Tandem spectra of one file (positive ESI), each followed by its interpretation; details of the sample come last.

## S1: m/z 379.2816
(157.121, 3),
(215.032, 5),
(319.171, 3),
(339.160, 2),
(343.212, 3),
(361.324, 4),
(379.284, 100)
Composition C21H40NaO4+; not identified further. Another ion of the same compound would help confirm this. RT 7.4 min.

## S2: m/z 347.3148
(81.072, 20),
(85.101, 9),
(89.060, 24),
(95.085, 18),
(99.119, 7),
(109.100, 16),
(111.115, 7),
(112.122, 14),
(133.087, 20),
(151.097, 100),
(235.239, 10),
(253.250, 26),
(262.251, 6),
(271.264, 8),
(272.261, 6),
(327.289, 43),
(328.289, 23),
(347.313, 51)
Ion C20H43O4+, likely [M+H]+ of C20H42O4; structure open. Confidence 0.85. RT 7.4 min.
Peak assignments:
- 347.313: C20H43O4+ precursor
- 271.264: C17H35O2+ loss of C3H8O2
- 151.097: C6H15O4+
- 111.115: C8H15+
- 109.100: C8H13+
- 95.085: C7H11+
- 85.101: C6H13+
Candidates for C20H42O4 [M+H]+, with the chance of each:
- 2-[2-(2-tetradecoxyethoxy)ethoxy]ethanol, CCCCCCCCCCCCCCOCCOCCOCCO (0.30)
- 1-[2-[2-(2-hexoxyethoxy)ethoxy]ethoxy]octane, CCCCCCCCOCCOCCOCCOCCCCCC (0.07)
- 1-[2-[2-(2-heptoxyethoxy)ethoxy]ethoxy]heptane, CCCCCCCOCCOCCOCCOCCCCCCC (0.05)
- 2-[2-(2-tetradecan-7-yloxyethoxy)ethoxy]ethanol, CCCCCCCC(CCCCCC)OCCOCCOCCO (0.04)
- 2-[2-(2-tetradecan-5-yloxyethoxy)ethoxy]ethanol, CCCCCCCCCC(CCCC)OCCOCCOCCO (0.04)
- none of these (0.50)

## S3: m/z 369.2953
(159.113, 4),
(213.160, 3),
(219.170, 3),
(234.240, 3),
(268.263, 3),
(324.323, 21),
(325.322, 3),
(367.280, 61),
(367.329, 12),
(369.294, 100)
Tentative composition C20H42NaO4+. Another ion of the same compound would help confirm this. RT 7.5 min.

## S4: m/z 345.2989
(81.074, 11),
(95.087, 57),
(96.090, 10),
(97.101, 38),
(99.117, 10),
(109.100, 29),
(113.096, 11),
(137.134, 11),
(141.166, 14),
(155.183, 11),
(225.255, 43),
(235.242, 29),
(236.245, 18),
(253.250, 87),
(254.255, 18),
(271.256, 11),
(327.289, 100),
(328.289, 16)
Tentatively the lipid MG 17:0 (C20H40O4, [M+H]+). Confidence 0.58. RT 7.5 min.
Peak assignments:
- 327.289: C20H39O3+ loss of H2O
- 253.250: C17H33O+ loss of C3H8O3
- 235.242: C17H31+
- 113.096: C7H13O+
- 109.100: C8H13+
- 99.117: C7H15+
- 97.101: C7H13+
- 95.087: C7H11+

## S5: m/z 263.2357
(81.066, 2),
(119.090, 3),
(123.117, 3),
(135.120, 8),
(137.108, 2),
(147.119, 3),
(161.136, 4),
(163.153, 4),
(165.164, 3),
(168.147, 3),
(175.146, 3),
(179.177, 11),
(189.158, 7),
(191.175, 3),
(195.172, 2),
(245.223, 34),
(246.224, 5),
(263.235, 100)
Composition C18H31O+; not identified further. RT 7.5 min.

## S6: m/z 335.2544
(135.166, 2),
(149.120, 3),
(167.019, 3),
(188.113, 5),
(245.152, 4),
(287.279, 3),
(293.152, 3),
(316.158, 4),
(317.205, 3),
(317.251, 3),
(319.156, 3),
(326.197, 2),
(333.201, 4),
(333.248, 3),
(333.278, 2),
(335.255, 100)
Tentative composition C21H35O3+. This scan alone may not settle the call. RT 7.5 min.

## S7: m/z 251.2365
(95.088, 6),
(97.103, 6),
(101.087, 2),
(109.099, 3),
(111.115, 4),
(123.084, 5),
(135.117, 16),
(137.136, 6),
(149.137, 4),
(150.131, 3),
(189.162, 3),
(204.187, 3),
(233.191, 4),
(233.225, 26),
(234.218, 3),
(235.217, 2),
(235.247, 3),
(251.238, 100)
Composition C17H31O+; not identified further. Confidence 0.99. RT 7.5 min.
Peak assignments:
- 251.238: C17H31O+ precursor
- 233.225: C17H29+ loss of H2O
- 189.162: C14H21+ loss of C3H10O
- 135.117: C10H15+

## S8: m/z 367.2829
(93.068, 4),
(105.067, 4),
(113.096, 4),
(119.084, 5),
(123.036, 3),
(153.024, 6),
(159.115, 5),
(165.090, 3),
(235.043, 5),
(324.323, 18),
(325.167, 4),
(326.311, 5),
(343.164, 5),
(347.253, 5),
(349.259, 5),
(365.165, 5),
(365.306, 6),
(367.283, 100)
Composition C20H40NaO4+; not identified further. Another ion of the same compound would help confirm this. RT 7.5 min.

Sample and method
Organism: Homo sapiens
Acquired on: maXis
Preparation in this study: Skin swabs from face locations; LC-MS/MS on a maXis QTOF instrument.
Time: day 14, 4 hours after use
Treatment: Colgate facial cleanser
Material: facial skin swab
Project: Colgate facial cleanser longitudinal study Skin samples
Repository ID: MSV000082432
